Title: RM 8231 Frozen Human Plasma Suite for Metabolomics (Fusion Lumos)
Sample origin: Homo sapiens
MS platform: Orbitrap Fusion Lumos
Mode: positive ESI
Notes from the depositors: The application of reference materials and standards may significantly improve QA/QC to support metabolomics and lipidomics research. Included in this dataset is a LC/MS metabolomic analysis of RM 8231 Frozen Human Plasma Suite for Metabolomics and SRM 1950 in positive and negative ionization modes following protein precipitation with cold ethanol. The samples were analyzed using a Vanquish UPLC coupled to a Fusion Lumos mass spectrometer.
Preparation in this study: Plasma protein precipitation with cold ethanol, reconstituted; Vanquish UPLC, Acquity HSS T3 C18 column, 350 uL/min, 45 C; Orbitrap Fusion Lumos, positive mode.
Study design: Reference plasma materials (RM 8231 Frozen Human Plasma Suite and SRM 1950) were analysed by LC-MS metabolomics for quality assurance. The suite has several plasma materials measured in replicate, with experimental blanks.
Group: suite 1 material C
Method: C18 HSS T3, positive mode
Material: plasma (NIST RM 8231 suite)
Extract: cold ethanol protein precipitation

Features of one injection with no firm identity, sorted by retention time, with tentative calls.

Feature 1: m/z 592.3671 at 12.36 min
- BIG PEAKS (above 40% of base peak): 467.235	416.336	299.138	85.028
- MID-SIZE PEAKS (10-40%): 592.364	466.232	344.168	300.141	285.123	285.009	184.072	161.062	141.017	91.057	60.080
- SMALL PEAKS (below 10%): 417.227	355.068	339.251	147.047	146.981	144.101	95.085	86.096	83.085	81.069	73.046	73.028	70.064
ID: Ion formula probably C29H54NO11+. A better scan would help confirm this.

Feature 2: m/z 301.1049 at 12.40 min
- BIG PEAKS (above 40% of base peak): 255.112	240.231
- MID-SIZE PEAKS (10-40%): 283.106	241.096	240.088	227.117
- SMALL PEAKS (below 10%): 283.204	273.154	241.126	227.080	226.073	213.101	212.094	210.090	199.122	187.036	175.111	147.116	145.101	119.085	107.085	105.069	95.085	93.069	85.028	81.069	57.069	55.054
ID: By mass alone: 95.085 C7H11+, 93.069 C7H9+, 81.069 C6H9+. No formula scored well. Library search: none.

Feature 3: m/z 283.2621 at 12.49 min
- BIG PEAKS (above 40% of base peak): 283.262 [precursor]	251.180
- MID-SIZE PEAKS (10-40%): 209.116	95.085 [C7H11+]	71.085 [C5H11+]	57.069 [C4H9+]
- SMALL PEAKS (below 10%): 270.993	268.978	254.962	250.177	223.132	157.010	145.101	135.099	121.100 [C9H13+]	109.101 [C8H13+]	107.085 [C8H11+]	107.073	97.100 [C7H13+]	93.069 [C7H9+]	85.101 [C6H13+]	83.085 [C6H11+]	81.069 [C6H9+]	73.028 [C3H5O2+]	69.069 [C5H9+]	67.054 [C5H7+]	57.033	55.054 [C4H7+]
ID: Composition C18H35O2+; not identified further.

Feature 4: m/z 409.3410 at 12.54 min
- BIG PEAKS (above 40% of base peak): 84.080 [C5H10N+]
- MID-SIZE PEAKS (10-40%): 351.216	351.176	293.168	237.109	130.086 [C6H12NO2+]	123.041	95.085 [C7H11+]	81.069 [C6H9+]	69.069 [C5H9+]
- SMALL PEAKS (below 10%): 349.198	293.136	277.142	235.128	210.185	181.083	177.088	147.113	133.101 [C10H13+]	123.080 [C8H11O+]	121.101 [C9H13+]	109.100 [C8H13+]	107.085 [C8H11+]	93.070 [C7H9+]	83.085 [C6H11+]	67.054 [C5H7+]	57.069 [C4H9+]	55.054 [C4H7+]
ID: C24H45N2O3+; most likely C24H44N2O3 as [M+H]+. No structure assigned. Class: Carboxylic acids and derivatives. A better scan would help confirm this.

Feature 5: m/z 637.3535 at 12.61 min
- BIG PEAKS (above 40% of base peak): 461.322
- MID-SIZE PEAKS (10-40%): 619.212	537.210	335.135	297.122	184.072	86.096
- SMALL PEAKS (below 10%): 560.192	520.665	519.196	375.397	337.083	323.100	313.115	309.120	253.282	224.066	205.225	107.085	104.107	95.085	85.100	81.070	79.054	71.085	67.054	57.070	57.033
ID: By mass alone: 107.085 C8H11+, 95.085 C7H11+, 86.096 C5H12N+, 81.070 C6H9+, 79.054 C6H7+, 67.054 C5H7+, 57.070 C4H9+. No formula scored well. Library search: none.

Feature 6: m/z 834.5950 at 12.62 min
- BIG PEAKS (above 40% of base peak): 651.530	146.981 [C2H5NaO4P+]	86.096 [C5H12N+]
- MID-SIZE PEAKS (10-40%): 341.304 [C24H39N+•]	184.073
- SMALL PEAKS (below 10%): 834.594 [precursor]	775.520 [C43H77NaO8P+ loss of C3H9N]	629.548	491.253	185.076	124.999	121.100	109.101	107.085	97.101	95.085 [C7H11+]	93.069 [C7H9+]	91.054	85.101 [C6H13+]	83.085	81.069 [C6H9+]	79.054 [C6H7+]	71.085 [C5H11+]	71.072	69.069	67.054 [C5H7+]	57.070 [C4H9+]	56.049
ID: C46H86NNaO8P+; most likely C46H86NO8P as [M+Na]+. No structure assigned. Class: Glycerophospholipids.

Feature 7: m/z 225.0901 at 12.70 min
- BIG PEAKS (above 40% of base peak): 197.095 [C14H13O+ loss of CO]	165.069 [C13H9+ loss of C2H4O2]	105.033 [C7H5O+]
- MID-SIZE PEAKS (10-40%): 225.090 [precursor]	183.116	169.100 [C13H13+ loss of C2O2]	165.127	155.085 [C12H11+ loss of C3H2O2]	119.085	109.100	109.064 [C7H9O+]	105.069 [C8H9+]	100.112	95.085	95.049 [C6H7O+]	93.069 [C7H9+]	91.054 [C7H7+]	83.085	81.069	79.054 [C6H7+]	71.085	71.049 [C4H7O+]	69.069	67.054 [C5H7+]	61.039	57.069	55.054 [C4H7+]
- SMALL PEAKS (below 10%): 195.116
ID: Composition C15H13O2+; not identified further. A better scan would help confirm this.

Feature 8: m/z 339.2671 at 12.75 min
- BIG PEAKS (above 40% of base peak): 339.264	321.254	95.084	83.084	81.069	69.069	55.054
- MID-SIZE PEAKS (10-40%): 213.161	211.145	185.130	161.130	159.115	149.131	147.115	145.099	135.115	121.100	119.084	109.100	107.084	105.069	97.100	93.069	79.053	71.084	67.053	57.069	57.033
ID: By mass alone: 79.053 C6H7+, 69.069 C5H9+, 67.053 C5H7+, 57.069 C4H9+, 57.033 C3H5O+, 55.054 C4H7+. No formula scored well. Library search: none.

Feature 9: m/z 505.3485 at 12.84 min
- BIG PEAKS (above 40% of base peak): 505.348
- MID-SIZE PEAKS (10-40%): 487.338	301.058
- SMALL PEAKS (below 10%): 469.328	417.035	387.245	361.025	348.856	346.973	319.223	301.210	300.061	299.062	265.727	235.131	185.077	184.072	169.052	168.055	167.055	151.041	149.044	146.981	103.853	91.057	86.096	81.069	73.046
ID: By mass alone: 149.044 C6H5N4O+, 86.096 C5H12N+, 81.069 C6H9+. No formula scored well. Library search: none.

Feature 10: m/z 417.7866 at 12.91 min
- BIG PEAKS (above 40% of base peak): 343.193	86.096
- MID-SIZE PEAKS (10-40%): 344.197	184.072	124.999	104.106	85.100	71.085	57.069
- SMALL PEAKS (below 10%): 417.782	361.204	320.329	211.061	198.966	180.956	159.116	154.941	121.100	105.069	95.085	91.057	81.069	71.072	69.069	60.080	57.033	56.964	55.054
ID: By mass alone: 104.106 C5H14NO+, 95.085 C7H11+, 86.096 C5H12N+, 85.100 C6H13+, 81.069 C6H9+, 71.085 C5H11+, 57.069 C4H9+, 57.033 C3H5O+. Possible markers: 104.106 (choline). No formula scored well. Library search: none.

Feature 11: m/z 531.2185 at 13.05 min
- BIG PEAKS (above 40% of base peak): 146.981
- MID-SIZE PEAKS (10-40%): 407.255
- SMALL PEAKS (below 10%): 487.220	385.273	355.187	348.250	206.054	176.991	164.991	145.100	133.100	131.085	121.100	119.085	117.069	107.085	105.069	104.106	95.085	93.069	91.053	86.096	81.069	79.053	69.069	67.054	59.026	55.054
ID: By mass alone: 93.069 C7H9+, 91.053 C7H7+, 81.069 C6H9+, 79.053 C6H7+, 67.054 C5H7+. No formula scored well. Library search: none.

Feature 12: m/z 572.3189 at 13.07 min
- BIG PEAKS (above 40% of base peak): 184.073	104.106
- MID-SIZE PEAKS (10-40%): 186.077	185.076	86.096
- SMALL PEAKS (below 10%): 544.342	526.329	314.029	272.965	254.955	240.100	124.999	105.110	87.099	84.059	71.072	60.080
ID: By mass alone: 104.106 C5H14NO+, 86.096 C5H12N+, 60.080 C3H10N+. Possible markers: 104.106 (choline). No formula scored well. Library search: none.

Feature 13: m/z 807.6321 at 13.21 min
- BIG PEAKS (above 40% of base peak): 624.569	184.073	146.981 [C2H5NaO4P+]	86.096 [C5H12N+]
- MID-SIZE PEAKS (10-40%): 748.561	185.076	124.999
- SMALL PEAKS (below 10%): 807.630 [precursor]	623.495	506.359	504.344	314.277	198.967	163.015	148.985	104.106	95.085	87.099	83.085	81.069	71.076	71.072	69.069	67.054	57.069	56.049
ID: Ion formula probably C45H89N2NaO6P+.

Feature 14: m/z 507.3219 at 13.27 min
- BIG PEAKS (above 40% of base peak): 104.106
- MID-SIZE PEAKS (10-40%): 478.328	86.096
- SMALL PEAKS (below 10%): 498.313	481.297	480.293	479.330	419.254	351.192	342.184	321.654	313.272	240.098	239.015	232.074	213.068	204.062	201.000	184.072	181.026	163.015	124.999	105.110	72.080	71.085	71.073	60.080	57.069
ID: By mass alone: 104.106 C5H14NO+, 86.096 C5H12N+. Possible markers: 104.106 (choline). No formula scored well. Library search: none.

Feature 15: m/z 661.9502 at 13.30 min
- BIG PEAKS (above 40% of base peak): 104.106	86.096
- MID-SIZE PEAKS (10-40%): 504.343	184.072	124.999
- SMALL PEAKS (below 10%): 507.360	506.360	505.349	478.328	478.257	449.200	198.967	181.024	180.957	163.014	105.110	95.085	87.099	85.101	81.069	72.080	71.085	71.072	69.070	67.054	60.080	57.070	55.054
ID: By mass alone: 104.106 C5H14NO+, 95.085 C7H11+, 86.096 C5H12N+, 72.080 C4H10N+, 60.080 C3H10N+, 57.070 C4H9+. Possible markers: 104.106 (choline). No formula scored well. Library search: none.

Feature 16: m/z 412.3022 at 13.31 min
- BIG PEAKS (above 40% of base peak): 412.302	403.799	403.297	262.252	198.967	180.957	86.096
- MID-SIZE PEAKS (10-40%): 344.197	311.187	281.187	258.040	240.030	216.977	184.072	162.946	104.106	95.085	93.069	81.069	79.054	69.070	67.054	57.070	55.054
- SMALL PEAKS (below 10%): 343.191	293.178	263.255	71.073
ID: By mass alone: 104.106 C5H14NO+, 95.085 C7H11+, 93.069 C7H9+, 86.096 C5H12N+, 81.069 C6H9+, 79.054 C6H7+, 69.070 C5H9+, 67.054 C5H7+, 57.070 C4H9+, 55.054 C4H7+. Possible markers: 104.106 (choline). No formula scored well. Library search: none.

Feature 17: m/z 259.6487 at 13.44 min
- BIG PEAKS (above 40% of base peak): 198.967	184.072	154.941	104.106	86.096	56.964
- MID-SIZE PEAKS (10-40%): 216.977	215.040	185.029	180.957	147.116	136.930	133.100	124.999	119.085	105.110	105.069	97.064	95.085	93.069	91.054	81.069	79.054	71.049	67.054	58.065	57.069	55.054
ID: By mass alone: 58.065 C3H8N+, 57.069 C4H9+, 55.054 C4H7+. No formula scored well. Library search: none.

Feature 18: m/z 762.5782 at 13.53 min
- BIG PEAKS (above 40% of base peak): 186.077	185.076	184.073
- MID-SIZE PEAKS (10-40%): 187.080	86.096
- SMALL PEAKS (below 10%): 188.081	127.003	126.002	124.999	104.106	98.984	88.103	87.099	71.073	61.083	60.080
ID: By mass alone: 86.096 C5H12N+, 60.080 C3H10N+. No formula scored well. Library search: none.

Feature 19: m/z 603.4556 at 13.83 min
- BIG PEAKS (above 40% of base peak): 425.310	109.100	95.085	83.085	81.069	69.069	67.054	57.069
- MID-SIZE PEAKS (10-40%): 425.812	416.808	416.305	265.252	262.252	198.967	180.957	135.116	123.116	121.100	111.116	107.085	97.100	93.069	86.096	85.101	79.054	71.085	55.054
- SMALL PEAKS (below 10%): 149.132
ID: By mass alone: 149.132 C11H17+, 135.116 C10H15+, 123.116 C9H15+, 121.100 C9H13+, 111.116 C8H15+, 109.100 C8H13+, 107.085 C8H11+, 97.100 C7H13+, 95.085 C7H11+, 93.069 C7H9+, 86.096 C5H12N+, 85.101 C6H13+, 83.085 C6H11+, 81.069 C6H9+, 79.054 C6H7+, 71.085 C5H11+, 69.069 C5H9+, 67.054 C5H7+, 57.069 C4H9+, 55.054 C4H7+. Candidate ion formulas, none certain: C32H63N2O8+ (88% of fragment height). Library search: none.
